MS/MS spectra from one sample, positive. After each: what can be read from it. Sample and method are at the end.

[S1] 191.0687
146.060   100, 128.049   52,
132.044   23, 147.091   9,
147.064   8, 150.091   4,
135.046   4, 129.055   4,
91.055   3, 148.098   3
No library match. Formula: undetermined. By mass alone: 128.049 C9H6N+. It comes off at 2.9 min.

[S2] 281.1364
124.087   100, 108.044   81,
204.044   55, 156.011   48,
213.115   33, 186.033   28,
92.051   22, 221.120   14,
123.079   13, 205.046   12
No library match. Formula: undetermined. It comes off at 3.1 min.

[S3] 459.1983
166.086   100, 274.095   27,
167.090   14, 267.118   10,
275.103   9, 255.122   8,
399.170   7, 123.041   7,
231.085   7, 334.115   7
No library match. Formula: undetermined. It comes off at 4.1 min.

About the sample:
Organism: Homo sapiens
Instrument: maXis
This injection: method: C18 RP-UHPLC, positive ESI, Bruker maXis Impact HD; material: feces (swab extract); extract: 90% ethanol, resuspended in 50% methanol
Project: feeding study
Repository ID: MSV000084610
